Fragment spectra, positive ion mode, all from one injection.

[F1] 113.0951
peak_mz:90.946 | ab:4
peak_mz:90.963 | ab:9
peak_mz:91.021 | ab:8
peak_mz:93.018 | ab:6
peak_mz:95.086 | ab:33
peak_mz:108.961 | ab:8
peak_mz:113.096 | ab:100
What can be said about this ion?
Ion formula probably C7H13O+. Retention time: 6.2 min.

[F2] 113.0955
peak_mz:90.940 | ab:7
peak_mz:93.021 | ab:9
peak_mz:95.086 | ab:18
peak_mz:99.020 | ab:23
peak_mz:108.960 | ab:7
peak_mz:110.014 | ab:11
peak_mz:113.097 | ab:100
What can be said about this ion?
The ion is C7H13O+. This scan alone may not settle the call. Retention time: 6.2 min.

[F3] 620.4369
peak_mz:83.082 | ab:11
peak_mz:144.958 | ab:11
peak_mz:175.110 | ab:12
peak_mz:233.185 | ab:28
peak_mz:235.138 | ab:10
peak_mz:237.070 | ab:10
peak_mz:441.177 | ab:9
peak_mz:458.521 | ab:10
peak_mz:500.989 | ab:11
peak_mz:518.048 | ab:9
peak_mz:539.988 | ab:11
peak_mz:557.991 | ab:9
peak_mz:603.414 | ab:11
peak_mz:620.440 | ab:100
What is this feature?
The ion is C32H62NO10+. This scan alone may not settle the call. Retention time: 6.5 min.

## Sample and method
Species: Citrus sinensis
Mass spectrometer: maXis 4G
Run details: material: leaf; extract: ethanol (100%)
Study: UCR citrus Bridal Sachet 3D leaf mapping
Keywords: citrus, orange, HLB, greening, leaf
